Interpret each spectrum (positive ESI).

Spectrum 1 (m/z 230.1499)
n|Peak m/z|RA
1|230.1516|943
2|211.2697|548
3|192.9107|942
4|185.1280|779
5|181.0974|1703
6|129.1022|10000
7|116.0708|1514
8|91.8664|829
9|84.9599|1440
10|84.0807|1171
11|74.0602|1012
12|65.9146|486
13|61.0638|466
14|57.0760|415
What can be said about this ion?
Best ion formula, uncertain: C10H20N3O3+. Likely class: Carboxylic acids and derivatives. (p = 0.65). It comes off at 131 s.
Peak assignments: 74.0602 = C3H8NO+; 84.0807 = C5H10N+; 116.0708 = C5H10NO2+; 129.1022 = C6H13N2O+; 181.0974 = C9H13N2O2+ (loss of CH7NO); 185.1280 = C9H17N2O2+ (loss of CH3NO); 230.1516 = C10H20N3O3+ (precursor)

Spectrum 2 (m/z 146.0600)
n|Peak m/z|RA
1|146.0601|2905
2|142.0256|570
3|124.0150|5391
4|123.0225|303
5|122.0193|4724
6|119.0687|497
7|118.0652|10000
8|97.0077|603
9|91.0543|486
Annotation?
The ion is C9H8NO+. It comes off at 191 s.

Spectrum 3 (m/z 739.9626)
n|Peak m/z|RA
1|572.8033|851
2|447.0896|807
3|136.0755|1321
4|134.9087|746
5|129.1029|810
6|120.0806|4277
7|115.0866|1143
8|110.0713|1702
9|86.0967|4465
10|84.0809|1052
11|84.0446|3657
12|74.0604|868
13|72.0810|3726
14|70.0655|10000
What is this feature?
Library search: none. Formula: undetermined. By mass alone: 136.0755 C8H10NO+, 129.1029 C6H13N2O+, 120.0806 C8H10N+, 115.0866 C5H11N2O+, 110.0713 C5H8N3+, 86.0967 C5H12N+, 84.0809 C5H10N+, 84.0446 C4H6NO+, 74.0604 C3H8NO+, 72.0810 C4H10N+, 70.0655 C4H8N+. Commonly read as 120.0806 (phenylalanine immonium), 110.0713 (histidine immonium), 86.0967 (leucine or isoleucine immonium), though other structures fit. It comes off at 270 s.

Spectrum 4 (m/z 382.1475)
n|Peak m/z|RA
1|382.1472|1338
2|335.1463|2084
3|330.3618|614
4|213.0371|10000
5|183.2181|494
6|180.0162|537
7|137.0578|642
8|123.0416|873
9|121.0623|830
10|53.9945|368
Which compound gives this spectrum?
Best ion formula, uncertain: C16H25NNaO8+. (p = 0.64). It comes off at 339 s.
Peak assignments: 121.0623 = C6H10NaO+; 123.0416 = C5H8NaO2+; 137.0578 = C6H10NaO2+; 213.0371 = C7H10NaO6+; 382.1472 = C16H25NNaO8+ (precursor)

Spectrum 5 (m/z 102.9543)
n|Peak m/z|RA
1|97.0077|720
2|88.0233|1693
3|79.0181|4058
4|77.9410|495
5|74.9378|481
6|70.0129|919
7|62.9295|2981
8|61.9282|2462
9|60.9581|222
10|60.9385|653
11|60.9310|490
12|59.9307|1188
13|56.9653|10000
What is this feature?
Reads as inorganic or metal-containing ion. (p = 0.80). It comes off at 716 s.

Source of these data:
Sample origin: Pseudomonas psychrophila
Mass spectrometer: Q Exactive
Study design: Extracts of Pseudomonas psychrophila isolates from cheese were profiled by untargeted LC-MS/MS. Some cultures were grown with added iron (3 mM Fe), alongside blanks and standard mixes.
Preparation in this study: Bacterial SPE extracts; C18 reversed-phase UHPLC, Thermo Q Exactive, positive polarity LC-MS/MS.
Method: C18 RP, positive, Q Exactive
Dataset: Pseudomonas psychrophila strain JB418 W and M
Tags: bacteria, cheese culture
Repository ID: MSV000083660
